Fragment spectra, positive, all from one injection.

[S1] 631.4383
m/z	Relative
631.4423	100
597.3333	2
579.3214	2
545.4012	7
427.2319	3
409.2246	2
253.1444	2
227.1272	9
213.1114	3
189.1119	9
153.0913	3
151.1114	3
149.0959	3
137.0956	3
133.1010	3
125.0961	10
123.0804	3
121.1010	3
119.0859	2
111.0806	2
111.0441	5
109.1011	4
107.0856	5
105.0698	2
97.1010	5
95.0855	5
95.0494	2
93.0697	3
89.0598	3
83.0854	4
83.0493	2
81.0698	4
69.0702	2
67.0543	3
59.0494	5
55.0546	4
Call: By mass alone: 125.0961 C8H13O+, 111.0441 C6H7O2+, 109.1011 C8H13+, 107.0856 C8H11+, 97.1010 C7H13+, 95.0855 C7H11+, 81.0698 C6H9+, 59.0494 C3H7O+. No formula scored well. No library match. Retention time: 356 s.

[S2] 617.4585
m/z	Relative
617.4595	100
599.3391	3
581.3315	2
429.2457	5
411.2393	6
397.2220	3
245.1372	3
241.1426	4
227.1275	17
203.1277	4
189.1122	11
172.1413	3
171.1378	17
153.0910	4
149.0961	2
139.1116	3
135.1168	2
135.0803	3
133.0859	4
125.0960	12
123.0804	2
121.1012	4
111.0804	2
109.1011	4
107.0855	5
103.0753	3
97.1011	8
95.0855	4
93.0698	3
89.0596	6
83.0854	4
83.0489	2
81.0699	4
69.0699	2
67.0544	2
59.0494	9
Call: By mass alone: 171.1378 C10H19O2+, 125.0960 C8H13O+, 121.1012 C9H13+, 107.0855 C8H11+, 97.1011 C7H13+, 95.0855 C7H11+, 89.0596 C4H9O2+, 59.0494 C3H7O+. Possible markers: 89.0596 (polyethylene glycol unit). No formula scored well. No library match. Retention time: 357 s.

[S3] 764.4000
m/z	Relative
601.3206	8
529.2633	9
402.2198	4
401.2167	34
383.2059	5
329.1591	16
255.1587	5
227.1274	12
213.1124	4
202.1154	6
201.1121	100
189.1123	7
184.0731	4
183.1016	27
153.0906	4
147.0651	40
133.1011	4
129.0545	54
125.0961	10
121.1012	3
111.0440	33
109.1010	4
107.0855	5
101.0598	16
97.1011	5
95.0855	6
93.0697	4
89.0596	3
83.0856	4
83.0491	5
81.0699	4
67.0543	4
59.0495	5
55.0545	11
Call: By mass alone: 147.0651 C6H11O4+, 129.0545 C6H9O3+, 125.0961 C8H13O+, 111.0440 C6H7O2+, 101.0598 C5H9O2+, 97.1011 C7H13+, 95.0855 C7H11+, 55.0545 C4H7+. No formula scored well. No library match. Retention time: 357 s.

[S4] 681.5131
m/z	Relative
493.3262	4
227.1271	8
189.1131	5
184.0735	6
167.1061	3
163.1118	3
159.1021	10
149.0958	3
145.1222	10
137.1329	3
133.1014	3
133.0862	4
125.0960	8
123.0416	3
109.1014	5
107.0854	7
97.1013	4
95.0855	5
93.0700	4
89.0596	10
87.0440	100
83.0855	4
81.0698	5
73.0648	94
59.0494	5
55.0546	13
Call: By mass alone: 145.1222 C8H17O2+, 125.0960 C8H13O+, 107.0854 C8H11+, 89.0596 C4H9O2+, 87.0440 C4H7O2+, 73.0648 C4H9O+, 59.0494 C3H7O+, 55.0546 C4H7+. Candidate ion formulas, none certain: C36H73O11+ 0.09. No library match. Retention time: 381 s.

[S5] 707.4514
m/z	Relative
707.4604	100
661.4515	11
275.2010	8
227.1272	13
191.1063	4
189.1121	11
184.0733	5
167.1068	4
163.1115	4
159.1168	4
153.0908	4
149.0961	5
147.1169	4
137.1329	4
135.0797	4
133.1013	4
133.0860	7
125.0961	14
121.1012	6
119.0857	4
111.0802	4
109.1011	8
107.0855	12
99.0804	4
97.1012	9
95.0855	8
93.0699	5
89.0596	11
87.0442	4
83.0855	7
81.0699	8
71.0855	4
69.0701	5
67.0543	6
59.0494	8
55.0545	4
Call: By mass alone: 125.0961 C8H13O+, 109.1011 C8H13+, 107.0855 C8H11+, 97.1012 C7H13+, 95.0855 C7H11+, 89.0596 C4H9O2+, 81.0699 C6H9+, 59.0494 C3H7O+. Possible markers: 89.0596 (polyethylene glycol unit). No formula scored well. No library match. Retention time: 394 s.

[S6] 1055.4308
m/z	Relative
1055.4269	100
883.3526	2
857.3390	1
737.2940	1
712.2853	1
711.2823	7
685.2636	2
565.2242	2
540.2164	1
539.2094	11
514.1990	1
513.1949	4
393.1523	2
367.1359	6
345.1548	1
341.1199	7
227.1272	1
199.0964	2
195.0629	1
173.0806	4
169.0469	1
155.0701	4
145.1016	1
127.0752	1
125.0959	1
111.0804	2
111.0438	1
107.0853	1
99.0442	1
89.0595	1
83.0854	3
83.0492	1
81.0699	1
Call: By mass alone: 155.0701 C8H11O3+, 127.0752 C7H11O2+, 125.0959 C8H13O+, 111.0804 C7H11O+, 111.0438 C6H7O2+, 83.0854 C6H11+, 83.0492 C5H7O+, 81.0699 C6H9+. No formula scored well. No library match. Retention time: 395 s.

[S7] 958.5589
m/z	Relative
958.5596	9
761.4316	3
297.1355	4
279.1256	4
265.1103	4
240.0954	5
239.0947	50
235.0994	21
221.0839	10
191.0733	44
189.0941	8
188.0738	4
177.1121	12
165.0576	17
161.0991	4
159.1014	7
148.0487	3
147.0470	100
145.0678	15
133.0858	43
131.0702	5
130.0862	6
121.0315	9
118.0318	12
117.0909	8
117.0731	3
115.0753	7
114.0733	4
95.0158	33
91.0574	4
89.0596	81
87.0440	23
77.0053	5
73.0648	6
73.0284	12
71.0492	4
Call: By mass alone: 159.1014 C8H15O3+, 133.0858 C6H13O3+, 117.0909 C6H13O2+, 115.0753 C6H11O2+, 89.0596 C4H9O2+, 87.0440 C4H7O2+, 73.0648 C4H9O+, 73.0284 C3H5O2+. Possible markers: 133.0858 (polyethylene glycol unit), 89.0596 (polyethylene glycol unit). No formula scored well. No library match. Retention time: 438 s.

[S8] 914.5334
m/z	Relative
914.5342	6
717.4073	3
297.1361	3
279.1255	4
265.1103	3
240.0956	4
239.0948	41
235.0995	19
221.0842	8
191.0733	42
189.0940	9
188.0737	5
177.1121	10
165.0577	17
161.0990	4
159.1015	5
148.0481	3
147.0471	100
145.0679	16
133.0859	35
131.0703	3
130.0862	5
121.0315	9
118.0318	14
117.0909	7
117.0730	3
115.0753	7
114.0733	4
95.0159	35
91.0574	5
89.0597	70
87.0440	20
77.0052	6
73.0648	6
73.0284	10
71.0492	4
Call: By mass alone: 159.1015 C8H15O3+, 133.0859 C6H13O3+, 117.0909 C6H13O2+, 115.0753 C6H11O2+, 89.0597 C4H9O2+, 87.0440 C4H7O2+, 73.0648 C4H9O+, 73.0284 C3H5O2+. Possible markers: 133.0859 (polyethylene glycol unit), 89.0597 (polyethylene glycol unit). No formula scored well. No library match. Retention time: 440 s.

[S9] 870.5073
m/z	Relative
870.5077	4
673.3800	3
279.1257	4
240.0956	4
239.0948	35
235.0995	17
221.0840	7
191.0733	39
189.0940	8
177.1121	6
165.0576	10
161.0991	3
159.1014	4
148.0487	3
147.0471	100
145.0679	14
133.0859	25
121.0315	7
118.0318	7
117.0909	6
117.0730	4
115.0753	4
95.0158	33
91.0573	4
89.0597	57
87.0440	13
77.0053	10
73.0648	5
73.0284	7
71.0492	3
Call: By mass alone: 133.0859 C6H13O3+, 117.0909 C6H13O2+, 89.0597 C4H9O2+, 87.0440 C4H7O2+, 73.0284 C3H5O2+. Possible markers: 133.0859 (polyethylene glycol unit), 89.0597 (polyethylene glycol unit). No formula scored well. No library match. Retention time: 440 s.

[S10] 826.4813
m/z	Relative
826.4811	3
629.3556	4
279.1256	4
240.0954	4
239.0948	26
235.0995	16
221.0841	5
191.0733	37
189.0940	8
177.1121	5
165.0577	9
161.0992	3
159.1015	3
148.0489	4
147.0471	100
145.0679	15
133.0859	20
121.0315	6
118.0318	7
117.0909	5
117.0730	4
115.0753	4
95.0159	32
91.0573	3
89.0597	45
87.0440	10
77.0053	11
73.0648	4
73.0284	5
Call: By mass alone: 133.0859 C6H13O3+, 89.0597 C4H9O2+, 87.0440 C4H7O2+, 73.0284 C3H5O2+. Possible markers: 133.0859 (polyethylene glycol unit), 89.0597 (polyethylene glycol unit). No formula scored well. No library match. Retention time: 441 s.

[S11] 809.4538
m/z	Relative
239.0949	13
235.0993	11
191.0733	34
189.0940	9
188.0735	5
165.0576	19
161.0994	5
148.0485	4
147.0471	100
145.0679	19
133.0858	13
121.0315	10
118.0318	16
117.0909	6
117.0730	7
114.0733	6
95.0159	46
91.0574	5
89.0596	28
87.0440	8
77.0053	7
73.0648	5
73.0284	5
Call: By mass alone: 133.0858 C6H13O3+, 117.0909 C6H13O2+, 89.0596 C4H9O2+, 87.0440 C4H7O2+. Possible markers: 89.0596 (polyethylene glycol unit). No formula scored well. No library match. Retention time: 442 s.

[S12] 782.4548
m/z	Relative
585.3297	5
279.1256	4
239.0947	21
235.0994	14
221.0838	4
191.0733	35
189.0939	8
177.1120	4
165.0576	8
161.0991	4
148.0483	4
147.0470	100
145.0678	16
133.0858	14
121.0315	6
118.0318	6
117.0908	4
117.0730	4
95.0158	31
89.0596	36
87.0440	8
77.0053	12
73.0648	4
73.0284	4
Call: By mass alone: 133.0858 C6H13O3+, 89.0596 C4H9O2+, 87.0440 C4H7O2+. Possible markers: 89.0596 (polyethylene glycol unit). No formula scored well. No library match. Retention time: 442 s.

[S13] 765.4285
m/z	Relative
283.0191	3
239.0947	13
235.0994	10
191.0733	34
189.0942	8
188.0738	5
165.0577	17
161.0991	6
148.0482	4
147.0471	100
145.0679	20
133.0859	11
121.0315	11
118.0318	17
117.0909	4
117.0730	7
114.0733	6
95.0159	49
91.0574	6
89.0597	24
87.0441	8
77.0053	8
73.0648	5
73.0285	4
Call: By mass alone: 133.0859 C6H13O3+, 89.0597 C4H9O2+, 87.0441 C4H7O2+. Possible markers: 89.0597 (polyethylene glycol unit). No formula scored well. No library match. Retention time: 443 s.

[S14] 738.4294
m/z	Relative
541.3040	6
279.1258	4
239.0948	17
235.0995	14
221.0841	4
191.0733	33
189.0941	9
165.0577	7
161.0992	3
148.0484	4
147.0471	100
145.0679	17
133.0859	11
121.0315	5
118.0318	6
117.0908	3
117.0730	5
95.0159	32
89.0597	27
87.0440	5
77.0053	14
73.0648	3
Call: By mass alone: 133.0859 C6H13O3+, 89.0597 C4H9O2+, 87.0440 C4H7O2+. Possible markers: 89.0597 (polyethylene glycol unit). No formula scored well. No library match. Retention time: 443 s.

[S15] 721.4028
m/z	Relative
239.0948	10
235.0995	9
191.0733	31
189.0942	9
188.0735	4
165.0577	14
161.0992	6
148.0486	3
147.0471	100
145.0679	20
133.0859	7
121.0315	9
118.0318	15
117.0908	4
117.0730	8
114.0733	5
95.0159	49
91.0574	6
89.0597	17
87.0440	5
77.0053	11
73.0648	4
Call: By mass alone: 133.0859 C6H13O3+, 89.0597 C4H9O2+. Possible markers: 89.0597 (polyethylene glycol unit). No formula scored well. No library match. Retention time: 443 s.

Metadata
Source given for the study: built environment
Instrument: Q Exactive
Surface location: couch_Rarmrest
Setting: office building
Extract: 50% ethanol
Method: C18 positive ESI Q Exactive Plus
Material: wood surface swab
Project: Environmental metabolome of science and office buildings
Tags: built environment
